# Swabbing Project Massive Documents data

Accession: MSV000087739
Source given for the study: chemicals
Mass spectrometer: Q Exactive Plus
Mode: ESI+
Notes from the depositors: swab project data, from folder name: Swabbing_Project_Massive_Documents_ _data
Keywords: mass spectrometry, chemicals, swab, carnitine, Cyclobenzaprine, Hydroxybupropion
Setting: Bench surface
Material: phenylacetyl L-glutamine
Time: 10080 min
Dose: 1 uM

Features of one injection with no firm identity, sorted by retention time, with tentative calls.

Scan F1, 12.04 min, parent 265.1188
59.0611: 30.00 <C2H7N2+>, 83.0610: 9.67 <C4H7N2+ (loss of C9H10O4)>, 85.0766: 36.13 <C4H9N2+ (loss of C9H8O4)>, 97.0765: 10.25 <C5H9N2+ (loss of C8H8O4)>, 98.0717: 9.61, 110.0716: 60.30, 112.0874: 19.48, 122.0712: 10.00, 125.0823: 9.08, 136.0871: 15.87, 137.0819: 10.62 <C5H13O4+ (loss of C8H4N2)>, 138.1026: 9.26, 149.0822: 9.28, 151.0981: 10.38 <C9H13NO+•>, 224.0932: 15.12 <C11H14NO4+ (loss of C2H3N)>, 225.1012: 12.68 <C11H15NO4+•>, 238.1096: 11.42, 265.1194: 100.00 <C13H17N2O4+ precursor>
Result: Ion formula probably C13H17N2O4+. A better scan would help confirm this.

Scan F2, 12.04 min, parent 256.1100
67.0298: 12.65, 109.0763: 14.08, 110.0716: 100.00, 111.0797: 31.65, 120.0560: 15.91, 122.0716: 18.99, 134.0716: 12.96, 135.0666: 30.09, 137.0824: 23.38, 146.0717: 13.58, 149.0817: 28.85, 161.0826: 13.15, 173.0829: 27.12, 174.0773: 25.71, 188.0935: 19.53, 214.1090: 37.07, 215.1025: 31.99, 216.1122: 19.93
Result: Reads as inorganic or metal-containing ion. A better scan would help confirm this.

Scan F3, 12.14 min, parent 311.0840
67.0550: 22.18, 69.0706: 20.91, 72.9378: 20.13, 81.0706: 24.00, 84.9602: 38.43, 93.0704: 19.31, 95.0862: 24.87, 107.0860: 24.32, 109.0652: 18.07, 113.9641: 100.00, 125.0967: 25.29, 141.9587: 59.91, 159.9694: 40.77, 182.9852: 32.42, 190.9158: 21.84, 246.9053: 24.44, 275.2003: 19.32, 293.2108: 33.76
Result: Low-mass fragments fit 107.0860 C8H11+, 95.0862 C7H11+, 93.0704 C7H9+, 81.0706 C6H9+, 69.0706 C5H9+, 67.0550 C5H7+.
